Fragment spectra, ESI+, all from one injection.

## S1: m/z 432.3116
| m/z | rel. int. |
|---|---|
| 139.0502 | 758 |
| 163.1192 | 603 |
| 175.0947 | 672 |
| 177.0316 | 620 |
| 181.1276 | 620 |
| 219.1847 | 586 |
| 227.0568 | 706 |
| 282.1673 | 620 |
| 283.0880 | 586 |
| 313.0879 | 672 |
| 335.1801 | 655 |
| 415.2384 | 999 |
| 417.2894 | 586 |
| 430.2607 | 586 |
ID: Best ion formula, uncertain: C26H42NO4+. This scan alone may not settle the call. Some main peaks are unassigned, so the spectrum may be mixed. It comes off at 288 s.

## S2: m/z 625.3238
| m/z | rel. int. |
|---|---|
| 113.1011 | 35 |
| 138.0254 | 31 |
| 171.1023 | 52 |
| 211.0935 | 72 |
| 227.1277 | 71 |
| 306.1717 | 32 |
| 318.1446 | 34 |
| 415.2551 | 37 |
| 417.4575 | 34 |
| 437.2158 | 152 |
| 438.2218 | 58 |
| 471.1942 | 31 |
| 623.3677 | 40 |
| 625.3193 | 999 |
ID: Best ion formula, uncertain: C30H50NaO12+. It comes off at 312 s.
Peaks: m/z 171.1023 C9H15O3+; m/z 211.0935 C9H16NaO4+; m/z 415.2551 C18H39O10+; m/z 625.3193 C30H50NaO12+ precursor

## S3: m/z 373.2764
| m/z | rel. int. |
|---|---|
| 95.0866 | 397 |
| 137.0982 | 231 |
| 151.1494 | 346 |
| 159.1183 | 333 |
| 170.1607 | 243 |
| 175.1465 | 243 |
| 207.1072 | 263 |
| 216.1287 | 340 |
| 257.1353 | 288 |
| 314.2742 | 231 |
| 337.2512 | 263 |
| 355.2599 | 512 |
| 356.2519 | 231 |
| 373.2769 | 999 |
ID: Best ion formula, uncertain: C24H37O3+. This scan alone may not settle the call. It comes off at 265 s.

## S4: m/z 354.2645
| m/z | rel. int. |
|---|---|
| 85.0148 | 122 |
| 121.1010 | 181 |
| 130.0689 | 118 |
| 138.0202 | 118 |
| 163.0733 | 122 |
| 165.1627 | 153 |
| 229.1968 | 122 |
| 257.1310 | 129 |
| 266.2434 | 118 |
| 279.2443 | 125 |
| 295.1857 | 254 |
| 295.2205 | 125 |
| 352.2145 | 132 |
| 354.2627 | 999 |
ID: Best ion formula, uncertain: C20H36NO4+. This scan alone may not settle the call. It comes off at 286 s.

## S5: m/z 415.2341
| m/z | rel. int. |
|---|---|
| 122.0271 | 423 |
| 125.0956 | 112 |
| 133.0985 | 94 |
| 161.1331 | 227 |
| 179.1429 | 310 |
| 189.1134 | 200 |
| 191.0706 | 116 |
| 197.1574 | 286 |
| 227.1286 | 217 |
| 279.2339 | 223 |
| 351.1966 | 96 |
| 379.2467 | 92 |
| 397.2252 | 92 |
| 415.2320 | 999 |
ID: Best ion formula, uncertain: C21H35O8+. This scan alone may not settle the call. It comes off at 258 s.

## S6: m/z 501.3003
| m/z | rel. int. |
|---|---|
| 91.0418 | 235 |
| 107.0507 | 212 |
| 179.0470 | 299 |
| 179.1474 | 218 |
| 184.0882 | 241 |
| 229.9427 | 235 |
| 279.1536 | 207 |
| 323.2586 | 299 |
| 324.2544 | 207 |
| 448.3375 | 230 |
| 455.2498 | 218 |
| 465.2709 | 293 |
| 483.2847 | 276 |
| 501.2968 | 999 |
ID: Best ion formula, uncertain: C25H45N2O6S+. This scan alone may not settle the call. Estimated probability 0.75. It comes off at 271 s.
Peaks: m/z 107.0507 C7H7O+; m/z 323.2586 C20H35O3+ (C5H10N2O3S lost); m/z 324.2544 C19H34NO3+ (C6H11NO3S lost); m/z 455.2498 C24H39O6S+ (CH6N2 lost); m/z 483.2847 C25H43N2O5S+ (H2O lost); m/z 501.2968 C25H45N2O6S+ precursor
Chance of each structure for C25H44N2O6S [M+H]+: CCCCCCCCCCC=CC=CC(SCC(N)C(=O)NCC(=O)O)C(O)CCCC(=O)O: 0.22; other: 0.78

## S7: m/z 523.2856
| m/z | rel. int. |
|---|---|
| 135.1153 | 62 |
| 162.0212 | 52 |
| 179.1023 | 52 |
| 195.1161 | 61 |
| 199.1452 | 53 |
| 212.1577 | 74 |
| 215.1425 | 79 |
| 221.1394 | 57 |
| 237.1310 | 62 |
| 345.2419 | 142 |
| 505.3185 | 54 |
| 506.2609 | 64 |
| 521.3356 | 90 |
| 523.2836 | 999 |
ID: Precursor loses NH3 to 506.2609. No confident formula. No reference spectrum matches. It comes off at 266 s.

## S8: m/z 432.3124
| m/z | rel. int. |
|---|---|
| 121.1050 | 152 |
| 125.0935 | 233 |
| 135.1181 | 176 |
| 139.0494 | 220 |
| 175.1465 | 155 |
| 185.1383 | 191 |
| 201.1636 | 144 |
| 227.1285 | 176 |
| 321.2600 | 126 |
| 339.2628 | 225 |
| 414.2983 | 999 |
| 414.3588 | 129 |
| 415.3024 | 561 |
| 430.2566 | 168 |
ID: Best ion formula, uncertain: C26H42NO4+. It comes off at 286 s.

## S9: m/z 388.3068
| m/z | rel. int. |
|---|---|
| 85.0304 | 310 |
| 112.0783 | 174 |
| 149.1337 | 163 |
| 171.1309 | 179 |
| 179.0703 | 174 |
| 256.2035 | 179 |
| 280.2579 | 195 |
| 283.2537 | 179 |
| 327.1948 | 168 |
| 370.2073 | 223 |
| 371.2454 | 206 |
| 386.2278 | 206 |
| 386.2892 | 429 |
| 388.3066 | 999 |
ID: Best ion formula, uncertain: C21H42NO5+. This scan alone may not settle the call. It comes off at 270 s.

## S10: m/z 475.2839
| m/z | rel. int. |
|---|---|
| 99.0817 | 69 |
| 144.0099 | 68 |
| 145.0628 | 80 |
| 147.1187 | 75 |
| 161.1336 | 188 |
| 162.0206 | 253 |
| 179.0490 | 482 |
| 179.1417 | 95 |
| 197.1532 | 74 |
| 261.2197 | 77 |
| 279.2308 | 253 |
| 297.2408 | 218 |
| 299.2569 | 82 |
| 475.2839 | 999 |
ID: C23H43N2O6S+; most likely C23H42N2O6S as [M+H]+. No structure assigned. Likely class: Carboxylic acids and derivatives. This scan alone may not settle the call. Estimated probability 0.73. It comes off at 255 s.
Peaks: m/z 99.0817 C6H11O+; m/z 145.0628 C5H9N2O3+; m/z 161.1336 C12H17+; m/z 162.0206 C5H8NO3S+; m/z 179.1417 C12H19O+; m/z 197.1532 C12H21O2+; m/z 297.2408 C18H33O3+ (C5H10N2O3S lost); m/z 299.2569 C18H35O3+ (C5H8N2O3S lost); m/z 475.2839 C23H43N2O6S+ precursor

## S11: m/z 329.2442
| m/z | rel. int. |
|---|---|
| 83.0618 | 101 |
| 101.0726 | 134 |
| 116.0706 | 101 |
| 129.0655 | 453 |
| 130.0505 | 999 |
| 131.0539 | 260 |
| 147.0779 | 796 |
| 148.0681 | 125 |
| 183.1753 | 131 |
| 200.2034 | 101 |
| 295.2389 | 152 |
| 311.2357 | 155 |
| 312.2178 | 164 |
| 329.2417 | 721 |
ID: [M+H]+ of C17H32N2O4; a weak lead is 5-amino-2-(dodecanoylamino)-5-oxopentanoic acid, CCCCCCCCCCCC(=O)NC(CCC(N)=O)C(=O)O or something close to it. Estimated probability 0.50. It comes off at 298 s.
Peaks: m/z 83.0618 C4H7N2+; m/z 101.0726 C4H9N2O+; m/z 116.0706 C5H10NO2+; m/z 129.0655 C5H9N2O2+; m/z 130.0505 C5H8NO3+ (C12H25NO lost); m/z 147.0779 C5H11N2O3+ (C12H22O lost); m/z 183.1753 C12H23O+ (C5H10N2O3 lost); m/z 311.2357 C17H31N2O3+ (H2O lost); m/z 312.2178 C17H30NO4+ (NH3 lost); m/z 329.2417 C17H33N2O4+ precursor
Chance of each structure for C17H32N2O4 [M+H]+: 5-amino-2-(dodecanoylamino)-5-oxopentanoic acid, CCCCCCCCCCCC(=O)NC(CCC(N)=O)C(=O)O: 0.50; other: 0.50

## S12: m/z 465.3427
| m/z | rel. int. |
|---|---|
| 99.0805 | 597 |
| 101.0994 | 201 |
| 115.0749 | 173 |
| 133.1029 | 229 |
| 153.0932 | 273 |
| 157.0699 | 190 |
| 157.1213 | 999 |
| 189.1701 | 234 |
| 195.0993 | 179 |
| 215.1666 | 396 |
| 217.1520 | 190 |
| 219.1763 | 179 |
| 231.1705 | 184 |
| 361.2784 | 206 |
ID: Best ion formula, uncertain: C24H49O8+. This scan alone may not settle the call. It comes off at 320 s.

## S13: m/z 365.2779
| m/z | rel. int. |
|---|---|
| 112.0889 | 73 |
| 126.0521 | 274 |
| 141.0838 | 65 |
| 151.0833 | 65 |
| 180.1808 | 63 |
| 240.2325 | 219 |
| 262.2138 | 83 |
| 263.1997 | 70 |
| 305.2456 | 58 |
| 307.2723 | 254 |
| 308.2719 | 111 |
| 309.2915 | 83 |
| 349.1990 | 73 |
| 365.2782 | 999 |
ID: [M+Na]+ of C19H38N2O3; a weak lead is Lauramidopropyl betaine, CCCCCCCCCCCC(=O)NCCC[N+](C)(C)CC(=O)[O-] or something close to it. Estimated probability 0.61. It comes off at 278 s.
Peaks: m/z 126.0521 C4H9NNaO2+; m/z 151.0833 C6H12N2NaO+; m/z 240.2325 C15H30NO+ (C4H8NNaO2 lost); m/z 305.2456 C18H34NaO2+ (CH4N2O lost); m/z 365.2782 C19H38N2NaO3+ precursor
Chance of each structure for C19H38N2O3 [M+Na]+: Lauramidopropyl betaine, CCCCCCCCCCCC(=O)NCCC[N+](C)(C)CC(=O)[O-]: 0.61; other: 0.39

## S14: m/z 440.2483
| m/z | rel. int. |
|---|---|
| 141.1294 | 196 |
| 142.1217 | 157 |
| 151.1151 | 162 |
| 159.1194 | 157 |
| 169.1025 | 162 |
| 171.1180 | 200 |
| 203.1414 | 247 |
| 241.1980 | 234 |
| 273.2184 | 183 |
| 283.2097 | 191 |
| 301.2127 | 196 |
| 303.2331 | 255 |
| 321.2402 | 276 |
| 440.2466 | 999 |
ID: Best ion formula, uncertain: C23H38NO5S+. This scan alone may not settle the call. Estimated probability 0.72. It comes off at 265 s.
Peaks: m/z 142.1217 C8H16NO+; m/z 159.1194 C9H19S+; m/z 169.1025 C13H13+; m/z 171.1180 C13H15+; m/z 203.1414 C14H19O+; m/z 273.2184 C19H29O+ (C4H9NO4S lost); m/z 283.2097 C17H31OS+ (C6H7NO4 lost); m/z 321.2402 C20H33O3+ (C3H5NO2S lost); m/z 440.2466 C23H38NO5S+ precursor
Chance of each structure for C23H37NO5S [M+H]+: 14,15-LTE4 (LMFA03020033), CCCCCC(O)C(C=CC=CC=CCC=CCCCC(=O)O)SCC(N)C(=O)O: 0.19; other: 0.81

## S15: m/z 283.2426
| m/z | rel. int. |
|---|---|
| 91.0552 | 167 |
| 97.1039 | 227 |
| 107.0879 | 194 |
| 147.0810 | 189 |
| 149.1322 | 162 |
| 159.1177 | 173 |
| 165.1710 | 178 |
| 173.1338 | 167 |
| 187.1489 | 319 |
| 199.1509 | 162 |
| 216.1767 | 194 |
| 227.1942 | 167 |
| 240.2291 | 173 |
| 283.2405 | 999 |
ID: Best ion formula, uncertain: C21H31+. Another ion of the same compound would help confirm this. It comes off at 312 s.

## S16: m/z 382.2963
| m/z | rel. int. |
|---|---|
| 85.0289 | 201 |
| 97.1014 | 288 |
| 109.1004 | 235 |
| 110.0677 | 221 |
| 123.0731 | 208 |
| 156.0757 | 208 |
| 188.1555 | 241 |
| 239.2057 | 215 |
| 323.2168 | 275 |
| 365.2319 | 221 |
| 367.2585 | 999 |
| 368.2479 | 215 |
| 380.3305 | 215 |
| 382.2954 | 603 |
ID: Best ion formula, uncertain: C22H40NO4+. This scan alone may not settle the call. Some main peaks are unassigned, so the spectrum may be mixed. It comes off at 312 s.

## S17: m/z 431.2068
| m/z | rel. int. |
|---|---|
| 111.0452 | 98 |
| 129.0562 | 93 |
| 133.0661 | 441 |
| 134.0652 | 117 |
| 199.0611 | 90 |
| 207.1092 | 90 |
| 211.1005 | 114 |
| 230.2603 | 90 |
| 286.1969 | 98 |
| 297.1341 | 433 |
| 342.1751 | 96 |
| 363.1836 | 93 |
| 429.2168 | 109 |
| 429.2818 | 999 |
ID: Best ion formula, uncertain: C24H31O7+. This scan alone may not settle the call. Some main peaks are unassigned, so the spectrum may be mixed. It comes off at 298 s.

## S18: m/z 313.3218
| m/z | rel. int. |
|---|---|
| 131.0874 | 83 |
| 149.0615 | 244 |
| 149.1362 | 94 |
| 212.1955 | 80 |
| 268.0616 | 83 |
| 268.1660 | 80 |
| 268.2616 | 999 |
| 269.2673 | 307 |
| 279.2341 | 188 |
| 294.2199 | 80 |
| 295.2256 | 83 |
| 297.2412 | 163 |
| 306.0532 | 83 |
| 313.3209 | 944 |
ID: Best ion formula, uncertain: C19H41N2O+. Estimated probability 0.84. It comes off at 312 s.
Peaks: m/z 268.2616 C17H34NO+ (C2H7N lost); m/z 313.3209 C19H41N2O+ precursor
Chance of each structure for C19H40N2O [M+H]+: N-[3-(dimethylamino)propyl]tetradecanamide, CCCCCCCCCCCCCC(=O)NCCCN(C)C: 0.19; other: 0.81

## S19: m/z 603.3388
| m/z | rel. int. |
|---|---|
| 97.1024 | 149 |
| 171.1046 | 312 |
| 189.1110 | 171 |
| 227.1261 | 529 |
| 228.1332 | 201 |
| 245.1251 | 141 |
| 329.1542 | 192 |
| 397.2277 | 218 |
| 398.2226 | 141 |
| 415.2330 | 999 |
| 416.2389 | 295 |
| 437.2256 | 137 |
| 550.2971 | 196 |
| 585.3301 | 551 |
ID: Best ion formula, uncertain: C30H51O12+. It comes off at 315 s.
Peaks: m/z 97.1024 C7H13+; m/z 189.1110 C9H17O4+; m/z 227.1261 C12H19O4+; m/z 329.1542 C23H21O2+; m/z 415.2330 C21H35O8+ (C9H16O4 lost); m/z 585.3301 C30H49O11+ (H2O lost)

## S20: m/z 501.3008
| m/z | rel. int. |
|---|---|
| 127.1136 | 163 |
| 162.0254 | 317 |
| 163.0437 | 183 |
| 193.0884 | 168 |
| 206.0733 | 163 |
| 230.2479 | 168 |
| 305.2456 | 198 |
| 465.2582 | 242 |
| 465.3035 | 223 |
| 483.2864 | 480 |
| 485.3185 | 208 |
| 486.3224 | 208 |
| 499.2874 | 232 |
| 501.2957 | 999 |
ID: Low-mass fragments fit 127.1136 C8H15O+. No confident formula. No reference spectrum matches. It comes off at 297 s.

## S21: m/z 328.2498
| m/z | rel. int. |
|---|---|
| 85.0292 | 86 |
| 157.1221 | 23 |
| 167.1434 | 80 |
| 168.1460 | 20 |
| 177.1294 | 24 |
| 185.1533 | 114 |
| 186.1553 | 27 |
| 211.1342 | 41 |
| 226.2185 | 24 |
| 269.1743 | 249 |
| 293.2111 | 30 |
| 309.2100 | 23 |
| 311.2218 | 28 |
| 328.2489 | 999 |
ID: Best ion formula, uncertain: C18H34NO4+. Estimated probability 0.65. It comes off at 263 s.
Peaks: m/z 85.0292 C4H5O2+; m/z 157.1221 C9H17O2+ (C9H17NO2 lost); m/z 167.1434 C11H19O+ (C7H15NO3 lost); m/z 177.1294 C12H17O+ (C6H17NO3 lost); m/z 185.1533 C11H21O2+ (C7H13NO2 lost); m/z 211.1342 C12H19O3+ (C6H15NO lost); m/z 226.2185 C14H28NO+ (C4H6O3 lost); m/z 269.1743 C15H25O4+ (C3H9N lost); m/z 293.2111 C18H29O3+ (H2O + NH3 lost); m/z 311.2218 C18H31O4+ (NH3 lost); m/z 328.2489 C18H34NO4+ precursor

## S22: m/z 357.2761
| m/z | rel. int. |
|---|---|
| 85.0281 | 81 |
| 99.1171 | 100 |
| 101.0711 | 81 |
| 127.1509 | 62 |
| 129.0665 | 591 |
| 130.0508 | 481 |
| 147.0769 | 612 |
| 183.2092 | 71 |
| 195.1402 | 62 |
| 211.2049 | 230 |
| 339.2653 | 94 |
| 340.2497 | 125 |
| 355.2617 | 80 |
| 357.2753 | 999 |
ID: C19H37N2O4+; most likely C19H36N2O4 as [M+H]+. No structure assigned. Estimated probability 0.95. It comes off at 317 s.
Peaks: m/z 85.0281 C4H5O2+; m/z 99.1171 C7H15+; m/z 101.0711 C4H9N2O+; m/z 129.0665 C5H9N2O2+; m/z 130.0508 C5H8NO3+; m/z 147.0769 C5H11N2O3+; m/z 183.2092 C13H27+ (C6H10N2O4 lost); m/z 195.1402 C12H19O2+ (C7H18N2O2 lost); m/z 211.2049 C14H27O+ (C5H10N2O3 lost); m/z 339.2653 C19H35N2O3+ (H2O lost); m/z 340.2497 C19H34NO4+ (NH3 lost); m/z 357.2753 C19H37N2O4+ precursor
Chance of each structure for C19H36N2O4 [M+H]+: Gln-C14:0, CCCCCCCCCCCCCC(=O)NC(CCC(N)=O)C(=O)O: 0.10; other: 0.90

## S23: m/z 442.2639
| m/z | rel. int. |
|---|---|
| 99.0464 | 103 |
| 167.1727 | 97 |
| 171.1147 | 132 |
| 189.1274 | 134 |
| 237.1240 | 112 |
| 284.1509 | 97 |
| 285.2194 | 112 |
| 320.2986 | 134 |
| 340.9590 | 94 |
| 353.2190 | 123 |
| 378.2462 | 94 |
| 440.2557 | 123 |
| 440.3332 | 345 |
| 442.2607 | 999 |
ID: Precursor loses CH2O2 + H2O to 378.2462. No confident formula. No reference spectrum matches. It comes off at 290 s.

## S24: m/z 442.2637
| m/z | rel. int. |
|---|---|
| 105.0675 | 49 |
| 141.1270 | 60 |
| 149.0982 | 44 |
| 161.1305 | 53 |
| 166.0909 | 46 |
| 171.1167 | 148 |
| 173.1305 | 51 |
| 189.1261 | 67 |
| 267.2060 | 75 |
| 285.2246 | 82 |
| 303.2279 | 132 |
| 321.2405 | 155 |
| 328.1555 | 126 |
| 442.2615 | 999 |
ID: C23H40NO5S+; most likely C23H39NO5S as [M+H]+. No structure assigned. This scan alone may not settle the call. Estimated probability 0.77. It comes off at 270 s.
Peaks: m/z 141.1270 C9H17O+; m/z 149.0982 C7H17OS+; m/z 166.0909 C6H16NO2S+; m/z 171.1167 C13H15+; m/z 173.1305 C13H17+; m/z 189.1261 C13H17O+; m/z 321.2405 C20H33O3+ (C3H7NO2S lost); m/z 328.1555 C16H26NO4S+ (C7H14O lost); m/z 442.2615 C23H40NO5S+ precursor

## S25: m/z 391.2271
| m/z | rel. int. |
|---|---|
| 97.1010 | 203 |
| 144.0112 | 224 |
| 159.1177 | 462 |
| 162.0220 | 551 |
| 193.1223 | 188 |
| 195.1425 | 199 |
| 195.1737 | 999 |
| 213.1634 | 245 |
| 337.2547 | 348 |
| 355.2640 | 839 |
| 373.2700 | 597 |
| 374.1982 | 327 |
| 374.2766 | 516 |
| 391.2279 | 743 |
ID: Precursor loses NH3 to 374.1982. Low-mass fragments fit 97.1010 C7H13+. No confident formula. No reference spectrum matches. It comes off at 265 s.

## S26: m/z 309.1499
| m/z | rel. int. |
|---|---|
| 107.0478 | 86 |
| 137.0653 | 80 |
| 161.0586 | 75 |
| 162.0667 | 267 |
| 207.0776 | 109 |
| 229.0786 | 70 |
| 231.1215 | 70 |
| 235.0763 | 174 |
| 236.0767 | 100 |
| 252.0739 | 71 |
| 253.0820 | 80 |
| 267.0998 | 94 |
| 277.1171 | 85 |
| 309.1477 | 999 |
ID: Best ion formula, uncertain: C20H21O3+. This scan alone may not settle the call. It comes off at 287 s.

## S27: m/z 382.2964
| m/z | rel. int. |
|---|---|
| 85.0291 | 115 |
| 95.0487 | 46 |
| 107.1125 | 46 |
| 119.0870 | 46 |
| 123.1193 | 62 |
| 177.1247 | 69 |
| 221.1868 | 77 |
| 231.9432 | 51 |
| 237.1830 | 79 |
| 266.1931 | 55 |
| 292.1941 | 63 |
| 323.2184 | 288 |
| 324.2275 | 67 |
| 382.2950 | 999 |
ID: Best ion formula, uncertain: C22H40NO4+. It comes off at 320 s.

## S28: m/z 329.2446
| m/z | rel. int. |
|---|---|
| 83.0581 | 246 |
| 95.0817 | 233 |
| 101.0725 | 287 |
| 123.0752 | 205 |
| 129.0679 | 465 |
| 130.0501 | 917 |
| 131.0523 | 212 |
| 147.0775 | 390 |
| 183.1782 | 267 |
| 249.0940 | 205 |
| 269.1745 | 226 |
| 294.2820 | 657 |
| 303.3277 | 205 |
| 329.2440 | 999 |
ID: [M+H]+ of C17H32N2O4; a weak lead is 5-amino-2-(dodecanoylamino)-5-oxopentanoic acid, CCCCCCCCCCCC(=O)NC(CCC(N)=O)C(=O)O or something close to it. It comes off at 299 s.

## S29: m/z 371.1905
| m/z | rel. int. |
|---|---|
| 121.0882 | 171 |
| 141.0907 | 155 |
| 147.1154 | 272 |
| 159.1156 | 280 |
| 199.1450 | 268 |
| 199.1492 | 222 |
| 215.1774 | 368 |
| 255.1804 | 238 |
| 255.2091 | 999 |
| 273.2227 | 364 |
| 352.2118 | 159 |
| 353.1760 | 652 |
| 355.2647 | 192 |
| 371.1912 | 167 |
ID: Best ion formula, uncertain: C19H31O5S+. Estimated probability 0.61. It comes off at 255 s.
Peaks: m/z 141.0907 C8H13O2+; m/z 147.1154 C11H15+; m/z 159.1156 C12H15+; m/z 199.1492 C15H19+ (C4H12O5S lost); m/z 215.1774 C16H23+ (C3H8O5S lost); m/z 255.1804 C15H27OS+ (C4H4O4 lost); m/z 273.2227 C19H29O+ (H2O4S lost); m/z 353.1760 C19H29O4S+ (H2O lost); m/z 371.1912 C19H31O5S+ precursor

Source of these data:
Sample origin: Homo sapiens
MS platform: maXis
Preparation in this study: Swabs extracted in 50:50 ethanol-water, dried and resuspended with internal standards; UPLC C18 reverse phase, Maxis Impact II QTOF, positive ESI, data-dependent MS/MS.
Sample metadata: material: skin swab, armpit; time: Week 11; method: reverse phase C18, positive ESI, Maxis Impact II; clinical group: healthy
Project: Lululemon clothes study
